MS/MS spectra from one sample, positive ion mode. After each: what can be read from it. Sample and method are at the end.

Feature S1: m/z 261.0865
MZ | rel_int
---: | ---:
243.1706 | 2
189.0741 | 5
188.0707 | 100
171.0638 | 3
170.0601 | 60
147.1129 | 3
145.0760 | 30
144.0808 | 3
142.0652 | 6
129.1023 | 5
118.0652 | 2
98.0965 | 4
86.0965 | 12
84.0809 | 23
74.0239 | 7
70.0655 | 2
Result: Likely O=C(O)C1Cc2c([nH]c3ccccc23)C(C(=O)O)N1 (C13H12N2O4, [M+H]+). Retention time: 1.6 min.
Peak assignments: 74.0239 C2H4NO2+ (C11H9NO2 lost); 142.0652 C10H8N+ (C3H5NO4 lost); 145.0760 C9H9N2+ (C4H4O4 lost); 170.0601 C11H8NO+ (C2H5NO3 lost); 188.0707 C11H10NO2+ (C2H3NO2 lost)
Chance of each structure for C13H12N2O4 [M+H]+: O=C(O)C1Cc2c([nH]c3ccccc23)C(C(=O)O)N1 (71%); none of these (29%)

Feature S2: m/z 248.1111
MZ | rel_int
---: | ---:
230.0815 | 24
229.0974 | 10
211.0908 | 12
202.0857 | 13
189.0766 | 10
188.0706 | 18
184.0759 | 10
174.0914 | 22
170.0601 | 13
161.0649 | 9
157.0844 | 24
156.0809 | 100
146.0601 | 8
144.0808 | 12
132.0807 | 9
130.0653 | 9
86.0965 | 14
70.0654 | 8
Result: By mass alone: 156.0809 C11H10N+, 144.0808 C10H10N+, 132.0807 C9H10N+, 130.0653 C9H8N+, 86.0965 C5H12N+, 70.0654 C4H8N+. Ranked ion formulas (unconfirmed): C14H18NOS+ 0.22. Retention time: 1.3 min.

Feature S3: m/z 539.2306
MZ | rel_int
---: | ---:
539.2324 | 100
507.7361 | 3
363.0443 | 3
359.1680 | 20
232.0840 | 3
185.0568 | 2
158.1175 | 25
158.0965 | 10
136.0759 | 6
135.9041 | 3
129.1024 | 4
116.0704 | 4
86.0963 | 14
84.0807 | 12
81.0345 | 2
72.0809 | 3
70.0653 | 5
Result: Precursor loses C6H12O6 to 359.1680. By mass alone: 158.0965 C11H12N+, 136.0759 C8H10NO+, 116.0704 C5H10NO2+, 86.0963 C5H12N+, 84.0807 C5H10N+, 72.0809 C4H10N+, 70.0653 C4H8N+. Commonly read as 136.0759 (tyrosine immonium), 86.0963 (leucine or isoleucine immonium), 84.0807 (lysine or pipecolate immonium), though other structures fit. Ranked ion formulas (unconfirmed): C29H36N2O6P+ 0.28. Retention time: 1.8 min.

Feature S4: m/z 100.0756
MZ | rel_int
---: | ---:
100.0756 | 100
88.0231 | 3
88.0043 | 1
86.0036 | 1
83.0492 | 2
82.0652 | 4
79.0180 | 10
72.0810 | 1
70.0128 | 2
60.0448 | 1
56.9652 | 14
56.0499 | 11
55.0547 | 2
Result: The ion is C5H10NO+. This ion alone may not settle the call. Retention time: 1.7 min.

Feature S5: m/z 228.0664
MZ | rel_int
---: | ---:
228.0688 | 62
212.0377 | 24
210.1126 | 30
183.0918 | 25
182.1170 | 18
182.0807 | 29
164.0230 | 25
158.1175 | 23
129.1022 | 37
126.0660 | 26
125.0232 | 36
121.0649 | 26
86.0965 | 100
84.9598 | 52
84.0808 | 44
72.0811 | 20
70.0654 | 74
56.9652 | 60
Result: By mass alone: 126.0660 C5H8N3O+, 72.0811 C4H10N+, 70.0654 C4H8N+. Commonly read as 70.0654 (proline immonium), though other structures fit. Retention time: 1.7 min.

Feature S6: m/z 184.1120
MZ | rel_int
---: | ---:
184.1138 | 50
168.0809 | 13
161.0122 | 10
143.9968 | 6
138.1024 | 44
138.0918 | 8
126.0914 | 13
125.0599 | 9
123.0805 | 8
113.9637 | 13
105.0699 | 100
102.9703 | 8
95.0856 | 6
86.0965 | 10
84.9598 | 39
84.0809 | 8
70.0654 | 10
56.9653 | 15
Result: Ion C13H14N+, likely [M]+ of C13H14N; structure open. Retention time: 1.6 min.

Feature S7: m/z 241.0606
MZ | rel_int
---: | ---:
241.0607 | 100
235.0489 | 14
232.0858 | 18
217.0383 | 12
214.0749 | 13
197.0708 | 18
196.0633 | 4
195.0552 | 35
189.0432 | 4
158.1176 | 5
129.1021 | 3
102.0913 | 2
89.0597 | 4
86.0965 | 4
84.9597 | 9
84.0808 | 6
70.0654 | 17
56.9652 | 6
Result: Tentatively Doqualast, O=C(O)c1ccc2nc3ccccn3c(=O)c2c1 (C13H8N2O3, [M+H]+). Retention time: 1.7 min.

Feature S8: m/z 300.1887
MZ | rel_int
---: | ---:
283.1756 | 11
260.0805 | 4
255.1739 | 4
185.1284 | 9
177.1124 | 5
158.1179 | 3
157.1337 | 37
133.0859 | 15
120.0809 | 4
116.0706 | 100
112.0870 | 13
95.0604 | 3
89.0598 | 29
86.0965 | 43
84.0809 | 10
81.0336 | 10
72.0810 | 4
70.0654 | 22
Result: By mass alone: 116.0706 C5H10NO2+, 89.0598 C4H9O2+, 86.0965 C5H12N+, 84.0809 C5H10N+, 81.0336 C5H5O+, 70.0654 C4H8N+. Commonly read as 89.0598 (polyethylene glycol unit), 86.0965 (leucine or isoleucine immonium), 70.0654 (proline immonium), though other structures fit. Retention time: 1.9 min.

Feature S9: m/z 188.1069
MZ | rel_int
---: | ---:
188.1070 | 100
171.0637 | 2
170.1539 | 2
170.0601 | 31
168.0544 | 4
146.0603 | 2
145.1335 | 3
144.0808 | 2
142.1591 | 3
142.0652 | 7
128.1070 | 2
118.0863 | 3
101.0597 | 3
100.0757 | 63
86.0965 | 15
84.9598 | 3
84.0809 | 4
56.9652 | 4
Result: Best ion formula, uncertain: C12H14NO+. Retention time: 1.6 min.
Peak assignments: 84.0809 C5H10N+ (C7H4O lost); 100.0757 C5H10NO+ (C7H4 lost); 142.0652 C10H8N+ (C2H6O lost); 188.1070 C12H14NO+ precursor

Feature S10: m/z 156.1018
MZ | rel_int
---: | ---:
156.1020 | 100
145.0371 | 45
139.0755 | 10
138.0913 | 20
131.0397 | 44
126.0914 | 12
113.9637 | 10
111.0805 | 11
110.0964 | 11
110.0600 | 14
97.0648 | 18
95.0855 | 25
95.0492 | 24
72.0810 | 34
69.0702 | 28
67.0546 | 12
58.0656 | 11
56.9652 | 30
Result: The ion is C8H14NO2+. Retention time: 1.5 min.
Peak assignments: 58.0656 C3H8N+ (C5H6O2 lost); 67.0546 C5H7+ (C3H7NO2 lost); 69.0702 C5H9+ (C3H5NO2 lost); 72.0810 C4H10N+ (C4H4O2 lost); 95.0492 C6H7O+ (C2H7NO lost); 95.0855 C7H11+ (CH3NO2 lost); 97.0648 C6H9O+ (C2H5NO lost); 110.0600 C6H8NO+ (C2H6O lost); 110.0964 C7H12N+ (CH2O2 lost); 111.0805 C7H11O+ (CH3NO lost); 126.0914 C7H12NO+ (CH2O lost); 138.0913 C8H12NO+ (H2O lost); 139.0755 C8H11O2+ (NH3 lost); 156.1020 C8H14NO2+ precursor

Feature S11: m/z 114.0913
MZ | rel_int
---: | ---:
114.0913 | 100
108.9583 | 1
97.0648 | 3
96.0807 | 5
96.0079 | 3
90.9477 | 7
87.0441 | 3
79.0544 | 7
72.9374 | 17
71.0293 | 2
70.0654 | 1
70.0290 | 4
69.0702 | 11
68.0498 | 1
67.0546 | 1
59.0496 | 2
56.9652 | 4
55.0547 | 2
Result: The ion is C6H12NO+. Retention time: 1.8 min.

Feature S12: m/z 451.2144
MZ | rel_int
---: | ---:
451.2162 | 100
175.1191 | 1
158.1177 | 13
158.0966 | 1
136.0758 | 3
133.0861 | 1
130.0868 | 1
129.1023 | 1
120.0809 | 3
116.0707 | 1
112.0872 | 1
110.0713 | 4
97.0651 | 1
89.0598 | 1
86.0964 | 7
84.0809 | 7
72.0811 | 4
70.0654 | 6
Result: By mass alone: 158.1177 C8H16NO2+, 158.0966 C11H12N+, 136.0758 C8H10NO+, 133.0861 C6H13O3+, 130.0868 C6H12NO2+, 120.0809 C8H10N+, 116.0707 C5H10NO2+, 97.0651 C6H9O+, 89.0598 C4H9O2+, 86.0964 C5H12N+, 84.0809 C5H10N+, 72.0811 C4H10N+, 70.0654 C4H8N+. Commonly read as 136.0758 (tyrosine immonium), 120.0809 (phenylalanine immonium), 86.0964 (leucine or isoleucine immonium), though other structures fit. Retention time: 1.9 min.

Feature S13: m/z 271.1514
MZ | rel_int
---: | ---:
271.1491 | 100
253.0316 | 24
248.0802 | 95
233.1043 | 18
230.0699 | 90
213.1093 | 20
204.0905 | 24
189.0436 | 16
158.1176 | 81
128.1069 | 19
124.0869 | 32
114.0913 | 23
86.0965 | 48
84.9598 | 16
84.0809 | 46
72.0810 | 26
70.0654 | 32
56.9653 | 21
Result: By mass alone: 86.0965 C5H12N+, 84.0809 C5H10N+, 72.0810 C4H10N+, 70.0654 C4H8N+. Commonly read as 86.0965 (leucine or isoleucine immonium), 84.0809 (lysine or pipecolate immonium), 70.0654 (proline immonium), though other structures fit. Retention time: 1.7 min.

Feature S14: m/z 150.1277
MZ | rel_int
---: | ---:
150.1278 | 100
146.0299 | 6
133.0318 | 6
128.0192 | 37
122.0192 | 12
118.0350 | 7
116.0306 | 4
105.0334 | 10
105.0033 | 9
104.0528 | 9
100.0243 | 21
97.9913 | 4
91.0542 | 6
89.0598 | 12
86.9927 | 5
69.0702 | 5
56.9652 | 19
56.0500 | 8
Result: Best ion formula, uncertain: C10H16N+. This spectrum alone may not be enough to confirm it. Retention time: 1.6 min.

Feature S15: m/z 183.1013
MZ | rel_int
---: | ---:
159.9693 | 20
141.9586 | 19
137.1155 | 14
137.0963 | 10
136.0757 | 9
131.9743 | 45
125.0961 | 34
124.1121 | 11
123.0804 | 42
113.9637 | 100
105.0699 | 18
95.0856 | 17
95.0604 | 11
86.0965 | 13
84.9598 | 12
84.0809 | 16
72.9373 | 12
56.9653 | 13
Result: Precursor loses C2H4O2 to 123.0804. By mass alone: 137.0963 C9H13O+, 105.0699 C8H9+, 95.0856 C7H11+. Retention time: 1.9 min.

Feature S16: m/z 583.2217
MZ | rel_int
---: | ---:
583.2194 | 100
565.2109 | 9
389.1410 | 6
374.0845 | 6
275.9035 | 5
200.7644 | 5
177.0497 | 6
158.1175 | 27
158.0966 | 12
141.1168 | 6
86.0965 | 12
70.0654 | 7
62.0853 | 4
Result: Precursor loses H2O to 565.2109. By mass alone: 158.0966 C11H12N+, 86.0965 C5H12N+, 70.0654 C4H8N+. Commonly read as 86.0965 (leucine or isoleucine immonium), 70.0654 (proline immonium), though other structures fit. Ranked ion formulas (unconfirmed): C37H31N2O5+ 0.44; C29H35N4O7S+ 0.18. Retention time: 1.8 min.

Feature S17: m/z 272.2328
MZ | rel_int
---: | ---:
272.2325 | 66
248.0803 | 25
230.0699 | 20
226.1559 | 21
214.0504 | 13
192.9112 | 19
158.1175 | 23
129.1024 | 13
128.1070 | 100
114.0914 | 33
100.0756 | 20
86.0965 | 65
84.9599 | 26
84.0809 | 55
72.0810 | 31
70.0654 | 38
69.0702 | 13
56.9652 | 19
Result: Best ion formula, uncertain: C14H30N3O2+. Retention time: 1.7 min.
Peak assignments: 69.0702 C5H9+; 70.0654 C4H8N+; 72.0810 C4H10N+; 84.0809 C5H10N+ (C9H20N2O2 lost); 86.0965 C5H12N+ (C9H18N2O2 lost); 100.0756 C5H10NO+ (C9H20N2O lost); 114.0914 C6H12NO+ (C8H18N2O lost); 128.1070 C7H14NO+ (C7H16N2O lost); 129.1024 C6H13N2O+ (C8H17NO lost); 158.1175 C8H16NO2+ (C6H14N2 lost); 272.2325 C14H30N3O2+ precursor

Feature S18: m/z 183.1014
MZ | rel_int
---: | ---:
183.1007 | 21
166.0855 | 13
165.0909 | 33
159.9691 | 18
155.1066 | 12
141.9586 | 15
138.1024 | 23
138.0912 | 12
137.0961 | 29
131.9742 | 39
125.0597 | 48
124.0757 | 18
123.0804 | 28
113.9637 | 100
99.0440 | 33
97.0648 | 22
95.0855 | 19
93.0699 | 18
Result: Ion C10H15O3+, likely [M+H]+ of C10H14O3; structure open. Retention time: 1.4 min.

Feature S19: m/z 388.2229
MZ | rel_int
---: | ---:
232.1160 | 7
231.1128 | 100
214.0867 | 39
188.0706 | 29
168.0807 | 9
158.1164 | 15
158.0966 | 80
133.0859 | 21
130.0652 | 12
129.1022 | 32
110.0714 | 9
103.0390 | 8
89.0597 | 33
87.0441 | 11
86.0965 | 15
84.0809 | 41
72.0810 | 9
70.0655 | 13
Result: Ion C21H30N3O4+, likely [M+H]+ of C21H29N3O4; structure open. Retention time: 1.9 min.
Peak assignments: 70.0655 C4H8N+; 72.0810 C4H10N+; 84.0809 C5H10N+; 86.0965 C5H12N+; 87.0441 C4H7O2+; 103.0390 C4H7O3+; 110.0714 C5H8N3+; 129.1022 C6H13N2O+; 130.0652 C9H8N+; 158.0966 C11H12N+; 168.0807 C12H10N+; 188.0706 C11H10NO2+; 214.0867 C13H12NO2+ (C8H18N2O2 lost); 231.1128 C13H15N2O2+ (C8H15NO2 lost)

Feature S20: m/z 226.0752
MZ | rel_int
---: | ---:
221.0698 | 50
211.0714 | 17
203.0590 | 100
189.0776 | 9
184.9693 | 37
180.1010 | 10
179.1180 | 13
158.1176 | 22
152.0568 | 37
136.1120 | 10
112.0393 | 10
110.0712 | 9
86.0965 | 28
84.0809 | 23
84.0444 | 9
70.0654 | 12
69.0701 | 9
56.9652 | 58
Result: By mass alone: 86.0965 C5H12N+, 84.0809 C5H10N+, 84.0444 C4H6NO+, 70.0654 C4H8N+, 69.0701 C5H9+. Commonly read as 86.0965 (leucine or isoleucine immonium), 84.0809 (lysine or pipecolate immonium), though other structures fit. Retention time: 1.8 min.

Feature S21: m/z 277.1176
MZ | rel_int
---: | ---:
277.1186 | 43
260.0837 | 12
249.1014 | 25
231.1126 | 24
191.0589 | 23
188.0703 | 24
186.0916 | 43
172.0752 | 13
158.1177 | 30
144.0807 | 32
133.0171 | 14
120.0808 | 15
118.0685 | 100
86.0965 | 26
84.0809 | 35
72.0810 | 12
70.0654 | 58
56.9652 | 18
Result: Best ion formula, uncertain: C14H17N2O4+. Retention time: 1.7 min.
Peak assignments: 70.0654 C4H8N+; 72.0810 C4H10N+; 84.0809 C5H10N+ (C9H7NO4 lost); 86.0965 C5H12N+ (C9H5NO4 lost); 120.0808 C8H10N+ (C6H7NO4 lost); 144.0807 C10H10N+ (C4H7NO4 lost); 172.0752 C11H10NO+ (C3H7NO3 lost); 186.0916 C12H12NO+ (C2H5NO3 lost); 188.0703 C11H10NO2+ (C3H7NO2 lost); 231.1126 C13H15N2O2+ (CH2O2 lost); 277.1186 C14H17N2O4+ precursor
Chance of each structure for C14H16N2O4 [M+H]+: CC(=O)NC(=Cc1ccccc1)C(=O)NC(C)C(=O)O (21%); none of these (79%)

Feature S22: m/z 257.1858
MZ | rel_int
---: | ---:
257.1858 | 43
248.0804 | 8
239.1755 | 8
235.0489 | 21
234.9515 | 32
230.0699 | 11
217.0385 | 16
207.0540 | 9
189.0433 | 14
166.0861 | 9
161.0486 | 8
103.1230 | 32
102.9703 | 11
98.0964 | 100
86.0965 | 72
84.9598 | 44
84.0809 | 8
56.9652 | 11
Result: Best ion formula, uncertain: C13H25N2O3+. Retention time: 1.6 min.
Peak assignments: 84.0809 C5H10N+ (C8H15NO3 lost); 86.0965 C5H12N+ (C8H13NO3 lost); 98.0964 C6H12N+ (C7H13NO3 lost); 103.1230 C5H15N2+ (C8H10O3 lost); 239.1755 C13H23N2O2+ (H2O lost); 257.1858 C13H25N2O3+ precursor

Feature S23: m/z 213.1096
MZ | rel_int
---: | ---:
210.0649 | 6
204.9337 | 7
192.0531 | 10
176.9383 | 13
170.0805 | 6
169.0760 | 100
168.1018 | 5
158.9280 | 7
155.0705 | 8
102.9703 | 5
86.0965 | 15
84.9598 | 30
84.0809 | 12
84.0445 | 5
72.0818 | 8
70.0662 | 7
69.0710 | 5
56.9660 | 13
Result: By mass alone: 155.0705 C8H11O3+, 84.0809 C5H10N+. Retention time: 1.3 min.

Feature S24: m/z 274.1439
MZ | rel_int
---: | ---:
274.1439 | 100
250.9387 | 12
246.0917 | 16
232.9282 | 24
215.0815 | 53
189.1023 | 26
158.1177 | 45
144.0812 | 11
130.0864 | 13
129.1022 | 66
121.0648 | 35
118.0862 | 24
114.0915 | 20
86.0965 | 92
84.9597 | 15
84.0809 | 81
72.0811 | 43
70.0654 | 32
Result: Best ion formula, uncertain: C16H20NO3+. Retention time: 1.8 min.
Peak assignments: 70.0654 C4H8N+; 72.0811 C4H10N+; 84.0809 C5H10N+ (C11H10O3 lost); 86.0965 C5H12N+ (C11H8O3 lost); 114.0915 C6H12NO+ (C10H8O2 lost); 118.0862 C5H12NO2+ (C11H8O lost); 121.0648 C8H9O+ (C8H11NO2 lost); 130.0864 C6H12NO2+ (C10H8O lost); 144.0812 C10H10N+ (C6H10O3 lost); 158.1177 C8H16NO2+ (C8H4O lost); 274.1439 C16H20NO3+ precursor

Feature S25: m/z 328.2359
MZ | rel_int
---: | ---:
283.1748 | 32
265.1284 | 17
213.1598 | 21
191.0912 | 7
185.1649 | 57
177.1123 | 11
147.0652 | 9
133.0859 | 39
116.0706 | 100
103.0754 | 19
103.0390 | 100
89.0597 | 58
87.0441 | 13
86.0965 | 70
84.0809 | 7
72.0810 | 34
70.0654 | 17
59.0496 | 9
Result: By mass alone: 116.0706 C5H10NO2+, 103.0390 C4H7O3+, 89.0597 C4H9O2+, 87.0441 C4H7O2+, 86.0965 C5H12N+, 84.0809 C5H10N+, 72.0810 C4H10N+, 70.0654 C4H8N+, 59.0496 C3H7O+. Commonly read as 89.0597 (polyethylene glycol unit), 86.0965 (leucine or isoleucine immonium), 70.0654 (proline immonium), though other structures fit. Retention time: 1.6 min.

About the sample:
Source: Homo sapiens
Mass spectrometer: Q Exactive
Study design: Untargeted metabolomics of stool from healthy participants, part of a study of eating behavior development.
Material: stool
Extract: ethanol-water (9:1)
Method: C18 RP-UHPLC, Q Exactive, positive mode
Clinical group: healthy
Study: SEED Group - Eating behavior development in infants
